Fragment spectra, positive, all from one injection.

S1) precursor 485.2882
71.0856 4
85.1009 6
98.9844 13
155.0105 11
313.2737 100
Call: Main product ions: 313.2737 C19H37O3+, 155.0105 C3H8O5P+, 98.9844 H4O4P+. Likely the lipid LPG 16:0 (C22H45O9P, [M+H]+). (p = 0.82). RT = 12.5 min

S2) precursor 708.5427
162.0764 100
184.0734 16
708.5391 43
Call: Best ion formula, uncertain: C41H74NO8+. Likely class: Prenol lipids. (p = 0.73). RT = 15.0 min

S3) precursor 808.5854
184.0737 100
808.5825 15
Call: Best ion formula, uncertain: C46H83NO8P+. This ion alone may not settle the call. (p = 0.71). RT = 17.3 min

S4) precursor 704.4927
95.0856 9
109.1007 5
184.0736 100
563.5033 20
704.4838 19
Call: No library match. No confident formula. Low-mass fragments fit 109.1007 C8H13+, 95.0856 C7H11+. RT = 17.6 min

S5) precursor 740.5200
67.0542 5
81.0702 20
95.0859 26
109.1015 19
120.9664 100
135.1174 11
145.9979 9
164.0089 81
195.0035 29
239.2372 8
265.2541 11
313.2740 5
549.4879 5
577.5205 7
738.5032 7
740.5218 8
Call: Peaks explained: 195.0035 C3H9NaO6P+, 164.0089 C2H8NNaO4P+, 95.0859 C7H11+, 81.0702 C6H9+. The ion is C39H76NNaO8P+. (p = 0.94). RT = 21.4 min

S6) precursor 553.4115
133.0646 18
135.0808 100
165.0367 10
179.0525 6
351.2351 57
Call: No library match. Formula candidates: C33H61O2S2+ (100% of fragment height). Low-mass fragments fit 135.0808 C9H11O+. RT = 21.9 min

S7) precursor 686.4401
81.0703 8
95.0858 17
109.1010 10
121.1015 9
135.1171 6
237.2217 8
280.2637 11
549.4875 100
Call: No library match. Formula candidates: C36H65NO9P+ (100% of fragment height). Top candidate: [M+H]+ of C36H64NO9P. If C36H65NO9P+: fragments: 549.4875 C35H65O4+, 95.0858 C7H11+. RT = 22.4 min

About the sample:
Sample origin: Mus musculus
MS platform: impact II
Preparation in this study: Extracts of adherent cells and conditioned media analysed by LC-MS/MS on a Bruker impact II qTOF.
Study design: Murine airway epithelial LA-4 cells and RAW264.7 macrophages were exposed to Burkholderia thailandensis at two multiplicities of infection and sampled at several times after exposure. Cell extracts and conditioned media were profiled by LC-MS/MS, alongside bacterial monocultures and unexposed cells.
Treatment: exposed to B. thailandensis
Material: cells
Time: 0 h post exposure
Dose: MOI 200
Strain: RAW264.7
Dataset: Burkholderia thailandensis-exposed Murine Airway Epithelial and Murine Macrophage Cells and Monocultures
